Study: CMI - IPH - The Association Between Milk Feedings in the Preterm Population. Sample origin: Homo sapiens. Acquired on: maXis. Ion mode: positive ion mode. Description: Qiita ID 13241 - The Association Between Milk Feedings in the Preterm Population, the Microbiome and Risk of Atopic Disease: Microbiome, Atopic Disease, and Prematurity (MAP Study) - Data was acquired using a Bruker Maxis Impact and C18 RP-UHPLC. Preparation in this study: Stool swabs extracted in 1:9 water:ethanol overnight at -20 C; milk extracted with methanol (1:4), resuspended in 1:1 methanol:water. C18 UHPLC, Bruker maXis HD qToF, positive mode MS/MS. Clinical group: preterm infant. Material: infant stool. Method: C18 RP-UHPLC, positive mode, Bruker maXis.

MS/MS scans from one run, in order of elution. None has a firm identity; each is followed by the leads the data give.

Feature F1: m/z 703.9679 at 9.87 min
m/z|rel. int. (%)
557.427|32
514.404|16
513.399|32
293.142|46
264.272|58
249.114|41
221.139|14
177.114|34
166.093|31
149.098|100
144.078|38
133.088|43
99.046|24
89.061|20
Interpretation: Fragments with one fitting formula: 149.098 C10H13O+, 133.088 C6H13O3+, 99.046 C5H7O2+, 89.061 C4H9O2+. Often a marker: 133.088 (polyethylene glycol unit), 89.061 (polyethylene glycol unit); isomers are possible.

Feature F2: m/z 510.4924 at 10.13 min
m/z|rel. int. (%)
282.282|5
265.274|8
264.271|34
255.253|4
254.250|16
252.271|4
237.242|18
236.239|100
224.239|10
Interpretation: Tentatively the lipid Cer 32:1;O2 (C32H63NO3, [M+H]+).
Peak formulas, by exact mass: 224.239 C15H30N+; 236.239 C16H30N+; 254.250 C16H32NO+; 264.271 C18H34N+; 282.282 C18H36NO+

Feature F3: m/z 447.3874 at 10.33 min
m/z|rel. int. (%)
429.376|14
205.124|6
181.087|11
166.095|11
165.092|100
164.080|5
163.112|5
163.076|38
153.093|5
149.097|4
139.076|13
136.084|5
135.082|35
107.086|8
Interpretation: C29H51O3+; most likely C29H50O3 as [M+H]+. No structure assigned. Class: Prenol lipids.
Ranked candidates for C29H50O3 [M+H]+: Tocopherylquinone, CC1=C(C)C(=O)C(CCC(C)(O)CCCC(C)CCCC(C)CCCC(C)C)=C(C)C1=O: 50%; CC1=C(C)C(=O)C2(CCC(C)CCCC(C)CCCC(C)CCCC(C)C)OC2(C)C1=O: 6%; CC1=C(C)C2=C(CCC(C)(CCCC(C)CCCC(C)CCCC(C)C)O2)C(C)(O)C1=O: 6%; Cc1c(O)c(C)c2c(c1CO)OC(C)(CCCC(C)CCCC(C)CCCC(C)C)CC2: 5%; CC1=C(C)C(C)(O)C(=O)C2=C1OC(C)(CCCC(C)CCCC(C)CCCC(C)C)CC2: 4%; other: 29%
Peak formulas, by exact mass: 107.086 C8H11+; 135.082 C9H11O+; 139.076 C8H11O2+; 149.097 C10H13O+; 153.093 C9H13O2+; 163.076 C10H11O2+; 165.092 C10H13O2+; 181.087 C10H13O3+; 205.124 C13H17O2+; 429.376 C29H49O2+

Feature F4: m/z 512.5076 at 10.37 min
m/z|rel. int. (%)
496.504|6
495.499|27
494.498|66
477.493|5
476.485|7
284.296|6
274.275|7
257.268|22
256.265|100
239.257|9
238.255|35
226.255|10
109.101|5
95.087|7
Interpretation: C32H66NO3+; most likely C32H65NO3 as [M+H]+. No structure assigned. Class: Sphingolipids.
Peak formulas, by exact mass: 95.087 C7H11+; 109.101 C8H13+; 226.255 C15H32N+; 238.255 C16H32N+; 256.265 C16H34NO+; 274.275 C16H36NO2+; 284.296 C18H38NO+; 476.485 C32H62NO+; 494.498 C32H64NO2+

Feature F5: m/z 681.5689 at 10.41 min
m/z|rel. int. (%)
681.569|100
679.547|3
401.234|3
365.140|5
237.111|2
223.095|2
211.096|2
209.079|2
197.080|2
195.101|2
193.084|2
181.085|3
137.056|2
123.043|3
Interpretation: No confident match or formula.

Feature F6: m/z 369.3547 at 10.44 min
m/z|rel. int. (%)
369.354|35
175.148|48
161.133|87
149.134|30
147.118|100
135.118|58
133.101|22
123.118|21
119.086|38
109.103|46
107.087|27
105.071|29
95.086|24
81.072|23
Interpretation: Tentatively 5beta-cholestane-3alpha,7alpha-diol, CC(C)CCCC(C)C1CCC2C3C(O)CC4CC(O)CCC4(C)C3CCC12C or a related isomer (C27H48O2, [M+H-2H2O]+). Class: Steroids and steroid derivatives.
Ranked candidates for C27H48O2 [M+H-2H2O]+: 5-beta-cholestan-3-beta,6-beta-diol, CC(C)CCCC(C)C1CCC2C3CC(O)C4CC(O)CCC4(C)C3CCC12C: 13%; CC(C)CCCC(C)C1CCC2C3CCC4CC(O)CC(O)C4(C)C3CCC12C: 6%; 5beta-cholestane-3alpha,7alpha-diol, CC(C)CCCC(C)C1CCC2C3C(O)CC4CC(O)CCC4(C)C3CCC12C: 5%; 5alpha-Hydroxycholesterol, CC(C)CCCC(C)C1CCC2C3CCC4(O)CC(O)CCC4(C)C3CCC12C: 5%; other: 71%
Peak formulas, by exact mass: 95.086 C7H11+; 105.071 C8H9+; 107.087 C8H11+; 109.103 C8H13+; 119.086 C9H11+; 123.118 C9H15+; 133.101 C10H13+; 135.118 C10H15+; 147.118 C11H15+; 149.134 C11H17+; 161.133 C12H17+; 175.148 C13H19+; 369.354 C27H45+ precursor

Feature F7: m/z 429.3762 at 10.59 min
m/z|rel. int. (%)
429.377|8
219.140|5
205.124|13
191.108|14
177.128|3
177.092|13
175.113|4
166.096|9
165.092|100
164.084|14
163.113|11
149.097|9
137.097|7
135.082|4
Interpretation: C29H49O2+; most likely C29H48O2 as [M+H]+. No structure assigned. Class: Prenol lipids.
Ranked candidates for C29H48O2 [M+H]+: C=C(C)CCCC(C)CCCC(C)CCCC1(C)CCc2c(C)c(O)c(C)c(C)c2O1: 30%; C=C(C)C(CCC(C)CCCC(C)C)CCC1(C)CCc2c(C)c(O)c(C)c(C)c2O1: 3%; other: 67%
Peak formulas, by exact mass: 137.097 C9H13O+; 149.097 C10H13O+; 163.113 C11H15O+; 164.084 C10H12O2+•; 165.092 C10H13O2+; 177.092 C11H13O2+; 191.108 C12H15O2+; 205.124 C13H17O2+; 219.140 C14H19O2+; 429.377 C29H49O2+ precursor

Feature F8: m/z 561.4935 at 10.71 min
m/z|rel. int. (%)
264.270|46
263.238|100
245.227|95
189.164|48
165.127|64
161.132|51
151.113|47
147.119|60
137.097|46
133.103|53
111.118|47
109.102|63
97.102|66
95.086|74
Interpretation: Fragments with one fitting formula: 151.113 C10H15O+, 133.103 C10H13+, 111.118 C8H15+, 109.102 C8H13+, 97.102 C7H13+, 95.086 C7H11+.

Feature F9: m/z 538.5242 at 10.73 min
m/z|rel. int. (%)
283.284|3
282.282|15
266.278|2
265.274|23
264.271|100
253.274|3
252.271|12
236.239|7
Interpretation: Probably Cer 34:1;O2, C34H67NO3, as [M+H]+.
Peak formulas, by exact mass: 236.239 C16H30N+; 252.271 C17H34N+; 264.271 C18H34N+; 282.282 C18H36NO+

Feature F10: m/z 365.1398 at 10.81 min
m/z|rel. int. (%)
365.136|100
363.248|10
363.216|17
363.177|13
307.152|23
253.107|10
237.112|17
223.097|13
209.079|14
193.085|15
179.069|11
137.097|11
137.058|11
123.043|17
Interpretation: No confident match or formula.

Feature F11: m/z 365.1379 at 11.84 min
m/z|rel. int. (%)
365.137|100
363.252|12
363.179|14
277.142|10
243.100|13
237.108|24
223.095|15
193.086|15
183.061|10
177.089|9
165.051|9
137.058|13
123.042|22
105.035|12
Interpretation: Tentative composition C20H22NaO5+. This scan alone may not settle the call.

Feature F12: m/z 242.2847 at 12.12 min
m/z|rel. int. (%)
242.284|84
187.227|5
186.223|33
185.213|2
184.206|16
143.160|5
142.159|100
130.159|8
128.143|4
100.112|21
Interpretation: Mass differences fit C4H8 to 186.223. Fragments with one fitting formula: 130.159 C8H20N+, 100.112 C6H14N+.
